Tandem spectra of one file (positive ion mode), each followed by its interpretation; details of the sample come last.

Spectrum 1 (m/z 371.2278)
# large (over 20%)
89.0596 [C4H9O2+ from *CCOCCO] 133.0858 [C6H13O3+ from *CCOCCOCCO]
# small (up to 20%)
177.1121 [C8H17O4+ from *CCOCCOCCOCCO] 371.2259 [C16H35O9+ (precursor)] 70.0651 87.0440 [C4H7O2+] 311.1597
ID: [M+H]+ of C16H34O9, probably Octaethylene glycol, OCCOCCOCCOCCOCCOCCOCCOCCO. Likely class: Organooxygen compounds. Confidence 0.89. tR 2.5 min.
Possible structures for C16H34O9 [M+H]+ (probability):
  Octaethylene glycol, OCCOCCOCCOCCOCCOCCOCCOCCO: 0.89
  other: 0.11

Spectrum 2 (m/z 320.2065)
# large (over 20%)
201.1119 [C10H17O4+ (loss of C5H13NO2)] 320.2084 [C15H30NO6+ (precursor)]
# small (up to 20%)
202.1152 303.1393 83.0854 [C6H11+]
ID: Best ion formula, uncertain: C15H30NO6+. A better scan would help confirm this. Confidence 0.79. tR 2.1 min.

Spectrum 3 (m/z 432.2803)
# large (over 20%)
89.0597 [C4H9O2+ from *CCOCCO] 133.0859 [C6H13O3+ from *CCOCCOCCO] 177.1121 [C8H17O4+ from *CCOCCOCCOCCO] 371.2274 [C16H35O9+ from *OCCOCCOCCOCCOCCOCCOCCOCCO]
# small (up to 20%)
415.2542 [C18H39O10+ (loss of NH3)] 87.0440 [C4H7O2+] 70.0652
ID: [M+NH4]+ of C18H38O10, probably Nonaethylene glycol, OCCOCCOCCOCCOCCOCCOCCOCCOCCO. Likely class: Organooxygen compounds. Confidence 0.85. tR 2.7 min.
Possible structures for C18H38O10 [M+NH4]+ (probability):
  Nonaethylene glycol, OCCOCCOCCOCCOCCOCCOCCOCCOCCO: 0.85
  other: 0.15

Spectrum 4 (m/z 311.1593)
# large (over 20%)
180.0993 223.1051 311.1599 [C15H23N2O5+ (precursor)] 251.1264 293.1497 [C15H21N2O4+ (loss of H2O)] 85.0647 [C5H9O+] 89.0596 [C4H9O2+] 215.1065 [C14H15O2+ (loss of CH8N2O3)] 233.1158 250.1436 [C14H20NO3+ (loss of CH3NO2)] 268.1540 [C14H22NO4+ (loss of HNCO)] 99.0440 [C5H7O2+] 240.1317 73.0284 [C3H5O2+]
# small (up to 20%)
140.1068 [C8H14NO+ (loss of C7H9NO4)] 133.0859 [C6H13O3+ (loss of C9H10N2O2)] 61.0398 113.0344 [C4H5N2O2+ (loss of C11H18O3)] 97.0396 [C4H5N2O+] 173.0957 [C12H13O+ (loss of C3H10N2O4)] 187.1115 [C13H15O+ (loss of C2H8N2O4)] 123.0803 [C8H11O+ (loss of C7H12N2O4)]
ID: Best ion formula, uncertain: C15H23N2O5+. A better scan would help confirm this. Confidence 0.80. tR 2.6 min.

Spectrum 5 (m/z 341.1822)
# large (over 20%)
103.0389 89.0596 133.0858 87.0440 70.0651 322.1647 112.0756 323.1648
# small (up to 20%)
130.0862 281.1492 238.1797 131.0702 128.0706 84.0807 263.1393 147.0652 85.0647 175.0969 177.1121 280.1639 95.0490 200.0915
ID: Small ions: 147.0652 C6H11O4+, 133.0858 C6H13O3+, 131.0702 C6H11O3+, 130.0862 C6H12NO2+, 128.0706 C6H10NO2+, 112.0756 C6H10NO+, 103.0389 C4H7O3+, 95.0490 C6H7O+, 89.0596 C4H9O2+, 87.0440 C4H7O2+, 85.0647 C5H9O+, 84.0807 C5H10N+, 70.0651 C4H8N+. Formula: undetermined. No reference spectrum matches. tR 2.3 min.

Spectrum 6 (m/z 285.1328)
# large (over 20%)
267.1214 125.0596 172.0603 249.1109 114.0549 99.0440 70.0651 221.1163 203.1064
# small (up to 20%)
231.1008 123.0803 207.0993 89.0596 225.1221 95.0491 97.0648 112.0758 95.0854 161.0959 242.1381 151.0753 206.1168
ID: Neutral losses: H2O to 267.1214, 2 H2O to 249.1109, 3 H2O to 231.1008, CH2O2 + H2O to 221.1163. Small ions: 125.0596 C7H9O2+, 123.0803 C8H11O+, 114.0549 C5H8NO2+, 112.0758 C6H10NO+, 99.0440 C5H7O2+, 97.0648 C6H9O+, 95.0854 C7H11+, 95.0491 C6H7O+, 89.0596 C4H9O2+, 70.0651 C4H8N+. Formula: undetermined. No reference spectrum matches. tR 2.5 min.

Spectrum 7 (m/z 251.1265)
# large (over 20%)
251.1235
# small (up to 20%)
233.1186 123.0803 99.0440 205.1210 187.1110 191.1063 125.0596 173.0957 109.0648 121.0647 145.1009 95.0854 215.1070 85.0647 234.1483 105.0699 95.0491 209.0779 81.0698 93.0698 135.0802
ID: Neutral losses: CH2O2 to 205.1210, C2H4O2 to 191.1063, CH2O2 + H2O to 187.1110, C6H10O4 to 105.0699. Small ions: 145.1009 C11H13+, 135.0802 C9H11O+, 125.0596 C7H9O2+, 123.0803 C8H11O+, 121.0647 C8H9O+, 109.0648 C7H9O+, 105.0699 C8H9+, 99.0440 C5H7O2+, 95.0854 C7H11+, 95.0491 C6H7O+, 93.0698 C7H9+, 85.0647 C5H9O+, 81.0698 C6H9+. Formula: undetermined. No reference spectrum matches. tR 2.4 min.

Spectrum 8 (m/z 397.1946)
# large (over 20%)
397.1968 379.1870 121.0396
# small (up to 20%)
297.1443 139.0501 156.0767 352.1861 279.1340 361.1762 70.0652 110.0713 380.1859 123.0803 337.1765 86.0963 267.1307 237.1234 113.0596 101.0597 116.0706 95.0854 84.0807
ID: Small ions: 156.0767 C6H10N3O2+, 139.0501 C6H7N2O2+, 123.0803 C8H11O+, 116.0706 C5H10NO2+, 113.0596 C6H9O2+, 110.0713 C5H8N3+, 101.0597 C5H9O2+, 95.0854 C7H11+, 86.0963 C5H12N+, 84.0807 C5H10N+, 70.0652 C4H8N+. Formula: undetermined. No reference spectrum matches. tR 2.3 min.

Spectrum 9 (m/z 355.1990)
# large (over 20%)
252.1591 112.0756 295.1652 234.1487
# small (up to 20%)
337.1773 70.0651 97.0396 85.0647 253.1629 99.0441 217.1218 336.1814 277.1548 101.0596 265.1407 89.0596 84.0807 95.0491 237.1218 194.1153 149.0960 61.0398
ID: Small ions: 149.0960 C10H13O+, 112.0756 C6H10NO+, 101.0596 C5H9O2+, 99.0441 C5H7O2+, 97.0396 C4H5N2O+, 95.0491 C6H7O+, 89.0596 C4H9O2+, 85.0647 C5H9O+, 84.0807 C5H10N+, 70.0651 C4H8N+. Formula: undetermined. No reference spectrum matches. tR 2.6 min.

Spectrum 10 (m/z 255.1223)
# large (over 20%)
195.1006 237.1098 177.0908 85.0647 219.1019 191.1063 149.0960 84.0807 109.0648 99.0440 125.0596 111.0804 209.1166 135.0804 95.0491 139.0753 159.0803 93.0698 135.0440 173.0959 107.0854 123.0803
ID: Neutral losses: 2 H2O to 219.1019, C2H4O2 to 195.1006, CH2O2 + H2O to 191.1063, C6H10O4 to 109.0648. Small ions: 149.0960 C10H13O+, 135.0804 C9H11O+, 125.0596 C7H9O2+, 123.0803 C8H11O+, 111.0804 C7H11O+, 109.0648 C7H9O+, 107.0854 C8H11+, 99.0440 C5H7O2+, 95.0491 C6H7O+, 93.0698 C7H9+, 85.0647 C5H9O+, 84.0807 C5H10N+. Formula: undetermined. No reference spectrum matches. tR 2.6 min.

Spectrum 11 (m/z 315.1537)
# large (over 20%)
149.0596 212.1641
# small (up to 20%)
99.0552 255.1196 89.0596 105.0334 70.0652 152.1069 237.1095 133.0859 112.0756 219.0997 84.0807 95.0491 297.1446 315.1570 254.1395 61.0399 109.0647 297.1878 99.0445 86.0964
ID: Candidate ion formulas, none certain: C14H23N2O6+ (82% of fragment height). Top candidate: [M+H]+ of C14H22N2O6. Assuming C14H23N2O6+: main product ions: 297.1446 C14H21N2O5+, 254.1395 C13H20NO4+, 212.1641 C12H22NO2+, 152.1069 C9H14NO+, 149.0596 C9H9O2+, 133.0859 C6H13O3+, 112.0756 C6H10NO+, 109.0647 C7H9O+, 105.0334 C7H5O+, 99.0552 C4H7N2O+, 99.0445 C5H7O2+, 95.0491 C6H7O+, 89.0596 C4H9O2+, 86.0964 C5H12N+, 84.0807 C5H10N+, 70.0652 C4H8N+. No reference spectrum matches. tR 2.4 min.

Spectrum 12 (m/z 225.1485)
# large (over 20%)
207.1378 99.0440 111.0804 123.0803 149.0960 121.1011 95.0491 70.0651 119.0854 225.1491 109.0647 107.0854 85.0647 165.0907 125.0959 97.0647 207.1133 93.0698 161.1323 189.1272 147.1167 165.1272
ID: Neutral losses: H2O to 207.1378, 2 H2O to 189.1272, C2H4O2 to 165.1272, CH2O2 + H2O to 161.1323. Small ions: 165.1272 C11H17O+, 161.1323 C12H17+, 149.0960 C10H13O+, 147.1167 C11H15+, 125.0959 C8H13O+, 123.0803 C8H11O+, 121.1011 C9H13+, 119.0854 C9H11+, 111.0804 C7H11O+, 109.0647 C7H9O+, 107.0854 C8H11+, 99.0440 C5H7O2+, 97.0647 C6H9O+, 95.0491 C6H7O+, 93.0698 C7H9+, 85.0647 C5H9O+. Formula: undetermined. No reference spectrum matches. tR 2.6 min.

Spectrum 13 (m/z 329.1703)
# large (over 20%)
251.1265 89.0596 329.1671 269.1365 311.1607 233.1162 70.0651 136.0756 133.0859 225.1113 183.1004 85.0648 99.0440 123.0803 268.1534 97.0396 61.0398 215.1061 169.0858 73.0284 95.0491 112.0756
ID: Neutral losses: H2O to 311.1607. Small ions: 136.0756 C8H10NO+, 133.0859 C6H13O3+, 123.0803 C8H11O+, 112.0756 C6H10NO+, 99.0440 C5H7O2+, 97.0396 C4H5N2O+, 95.0491 C6H7O+, 89.0596 C4H9O2+, 85.0648 C5H9O+, 73.0284 C3H5O2+, 70.0651 C4H8N+. Formula: undetermined. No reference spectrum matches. tR 2.5 min.

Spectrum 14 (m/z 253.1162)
# large (over 20%)
253.1160 [C10H18N2NaO4+ (precursor)] 193.0836 [C9H14NaO3+ (loss of CH4N2O)]
# small (up to 20%)
103.0753 [C5H11O2+ (loss of C5H7N2NaO2)] 59.0488 [C3H7O+ (loss of C7H11N2NaO3)] 89.0596 [C4H9O2+ (loss of C6H9N2NaO2)] 123.0804 [C8H11O+ (loss of C2H7N2NaO3)] 133.0858 [C6H13O3+ (loss of C4H5N2NaO)] 95.0491 [C6H7O+ (loss of C4H11N2NaO3)] 210.1101 [C9H17NNaO3+ (loss of HNCO)] 85.0647 [C5H9O+ (loss of C5H9N2NaO3)] 109.0648 [C7H9O+ (loss of C3H9N2NaO3)] 125.0597 [C7H9O2+ (loss of C3H9N2NaO2)] 111.0804 [C7H11O+ (loss of C3H7N2NaO3)] 207.1002 235.1085 121.0647 [C8H9O+ (loss of C2H9N2NaO3)] 189.0901 235.0969 124.0757 [C7H10NO+ (loss of C3H8NNaO3)] 97.0648 [C6H9O+ (loss of C4H9N2NaO3)] 99.0440 [C5H7O2+ (loss of C5H11N2NaO2)] 217.1059
ID: Best ion formula, uncertain: C10H18N2NaO4+. This spectrum alone may not be enough to confirm it. Confidence 0.68. tR 2.2 min.
Possible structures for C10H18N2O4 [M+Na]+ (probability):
  N,N'-Diacetyl-lysine, CC(=O)NCCCCC(NC(C)=O)C(=O)O: 0.47
  other: 0.53

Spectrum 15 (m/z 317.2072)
# large (over 20%)
84.0807 [C5H10N+] 317.2067 [C15H29N2O5+ (precursor)] 128.0705 [C6H10NO2+ (loss of C9H19NO3)] 254.1748 [C14H24NO3+ (loss of CH5NO2)] 281.1500
# small (up to 20%)
299.1600 114.0549 [C5H8NO2+] 167.1065 [C10H15O2+ (loss of C5H14N2O3)] 130.0862 [C6H12NO2+ (loss of C9H17NO3)] 112.0756 [C6H10NO+] 221.1161 [C13H17O3+ (loss of C2H12N2O2)] 70.0652 [C4H8N+] 256.1545 [C13H22NO4+ (loss of C2H7NO)] 239.1251 107.0855 [C8H11+] 149.0959 [C10H13O+ (loss of C5H16N2O4)] 126.0912 [C7H12NO+ (loss of C8H17NO4)] 166.0858 [C9H12NO2+ (loss of C6H17NO3)] 170.1174 [C9H16NO2+ (loss of C6H13NO3)] 84.0444 [C4H6NO+] 258.1700 [C13H24NO4+ (loss of C2H5NO)] 86.0600 [C4H8NO+]
ID: Likely formula C15H28N2O5 ([M+H]+, ion C15H29N2O5+). Confidence 0.83. tR 2.6 min.
Possible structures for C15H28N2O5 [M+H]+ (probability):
  9-[[(5S)-5-amino-5-carboxypentyl]amino]-9-oxononanoic acid, NC(CCCCNC(=O)CCCCCCCC(=O)O)C(=O)O: 0.15
  9-[[(1S)-5-amino-1-carboxypentyl]amino]-9-oxononanoic acid, NCCCCC(NC(=O)CCCCCCCC(=O)O)C(=O)O (in silico): 0.11
  other: 0.74

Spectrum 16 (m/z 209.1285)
# large (over 20%)
166.1224 [C10H16NO+ (loss of HNCO)] 149.0959 [C10H13O+ (loss of CH4N2O)]
# small (up to 20%)
148.1118 [C10H14N+ (loss of CH3NO2)] 131.0854 [C10H11+ (loss of CH6N2O2)] 108.0807 [C7H10N+ (loss of C4H7NO2)] 107.0854 [C8H11+ (loss of C3H6N2O2)] 167.1258 123.0803 [C8H11O+ (loss of C3H6N2O)] 61.0398
ID: Best ion formula, uncertain: C11H17N2O2+. Confidence 0.89. tR 2.5 min.

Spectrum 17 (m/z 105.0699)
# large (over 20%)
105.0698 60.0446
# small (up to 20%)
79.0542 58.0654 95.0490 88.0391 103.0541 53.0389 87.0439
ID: Composition C8H9+; not identified further. A better scan would help confirm this. tR 2.2 min.

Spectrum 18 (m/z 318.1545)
# large (over 20%)
85.0396 132.0290 [C4H6NO4+ (loss of C10H18O3)] 86.0236 [C3H4NO2+] 272.1494 [C13H22NO5+ (loss of CH2O2)] 84.0807 [C5H10N+]
# small (up to 20%)
258.1702 173.1168 [C9H17O3+ (loss of C5H7NO4)] 254.1387 [C13H20NO4+ (loss of CH2O2 + H2O)] 318.1574 [C14H24NO7+ (precursor)] 70.0651 [C4H8N+] 86.0963 [C5H12N+] 175.0966 [C8H15O4+ (loss of C6H9NO3)] 226.1435 [C12H20NO3+ (loss of C2H4O4)] 128.0704 [C6H10NO2+ (loss of C8H14O5)] 187.1327 [C10H19O3+ (loss of C4H5NO4)] 125.0960 [C8H13O+ (loss of C6H11NO6)] 140.1069 [C8H14NO+ (loss of C6H10O6)] 102.0549 [C4H8NO2+] 143.1066 [C8H15O2+ (loss of C6H9NO5)] 158.1174 [C8H16NO2+ (loss of C6H8O5)] 72.0808 [C4H10N+] 109.1011 [C8H13+]
ID: Likely formula C14H23NO7 ([M+H]+, ion C14H24NO7+). Confidence 0.83. tR 2.4 min.

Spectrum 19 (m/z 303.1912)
# large (over 20%)
70.0651 [C4H8N+] 303.1910 [C14H27N2O5+ (precursor)] 240.1591 [C13H22NO3+ (loss of CH5NO2)]
# small (up to 20%)
267.1332 115.0865 [C5H11N2O+ (loss of C9H16O4)] 116.0705 [C5H10NO2+ (loss of C9H17NO3)] 285.1435 267.1696 [C14H23N2O3+ (loss of 2 H2O)] 112.0756 [C6H10NO+ (loss of C8H17NO4)] 285.1805 [C14H25N2O4+ (loss of H2O)] 113.0596 [C6H9O2+ (loss of C8H18N2O3)] 170.1174 [C9H16NO2+ (loss of C5H11NO3)] 239.1750 [C13H23N2O2+ (loss of CH2O2 + H2O)]
ID: [M+H]+ of C14H26N2O5; a weak lead is 9-[[(1S)-4-amino-1-carboxybutyl]amino]-9-oxononanoic acid, NCCCC(NC(=O)CCCCCCCC(=O)O)C(=O)O or something close to it. Likely class: Carboxylic acids and derivatives. Confidence 0.51. tR 2.2 min.
Possible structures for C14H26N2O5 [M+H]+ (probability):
  9-[[(1S)-4-amino-1-carboxybutyl]amino]-9-oxononanoic acid, NCCCC(NC(=O)CCCCCCCC(=O)O)C(=O)O: 0.32
  other: 0.68

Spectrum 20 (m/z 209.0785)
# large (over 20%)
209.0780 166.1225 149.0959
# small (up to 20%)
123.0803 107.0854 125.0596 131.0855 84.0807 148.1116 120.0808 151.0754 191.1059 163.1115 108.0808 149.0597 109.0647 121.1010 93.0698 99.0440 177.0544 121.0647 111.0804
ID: Small ions: 125.0596 C7H9O2+, 123.0803 C8H11O+, 111.0804 C7H11O+, 109.0647 C7H9O+, 107.0854 C8H11+, 99.0440 C5H7O2+, 93.0698 C7H9+. Formula: undetermined. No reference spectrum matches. tR 2.4 min.

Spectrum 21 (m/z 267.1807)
# large (over 20%)
125.0596 [C7H9O2+ (loss of C5H18O4)] 59.0494 [C3H7O+] 133.0858 [C6H13O3+ (loss of C6H14O3)] 89.0596 [C4H9O2+ (loss of C8H18O4)] 249.1124 57.0338 [C3H5O+] 75.0440 [C3H7O2+ (loss of C9H20O4)] 99.0440 [C5H7O2+ (loss of C7H20O4)] 231.1004 203.1060 222.1482 97.0648 [C6H9O+ (loss of C6H18O5)] 221.1164 115.0753 [C6H11O2+ (loss of C6H16O4)] 73.0284 [C3H5O2+ (loss of C9H22O4)] 109.0648 [C7H9O+ (loss of C5H18O5)] 123.0804 [C8H11O+ (loss of C4H16O5)]
# small (up to 20%)
249.1586 207.1004 250.1440 137.0598 [C8H9O2+ (loss of C4H18O4)] 99.0804 [C6H11O+ (loss of C6H16O5)]
ID: Likely formula C12H26O6 ([M+H]+, ion C12H27O6+). A better scan would help confirm this. Confidence 0.85. tR 2.7 min.

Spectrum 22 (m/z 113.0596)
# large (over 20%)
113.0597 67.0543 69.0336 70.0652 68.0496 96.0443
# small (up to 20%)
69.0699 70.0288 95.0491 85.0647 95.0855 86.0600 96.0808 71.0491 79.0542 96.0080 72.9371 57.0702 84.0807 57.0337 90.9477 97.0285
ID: Neutral losses: H2O to 95.0491, CO to 85.0647, CO2 to 69.0699, CH2O2 to 67.0543. Small ions: 97.0285 C5H5O2+, 95.0491 C6H7O+, 85.0647 C5H9O+, 79.0542 C6H7+, 71.0491 C4H7O+, 70.0288 C3H4NO+, 69.0699 C5H9+, 69.0336 C4H5O+, 68.0496 C4H6N+, 67.0543 C5H7+, 57.0702 C4H9+, 57.0337 C3H5O+. Formula: undetermined. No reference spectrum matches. tR 2.4 min.

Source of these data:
Source given for the study: built environment
Mass spectrometer: Q Exactive
Sample: method: C18 positive ESI Q Exactive Plus; setting: research building; material: metal surface swab; extract: 50% ethanol; surface location: door_handle_lab
Project: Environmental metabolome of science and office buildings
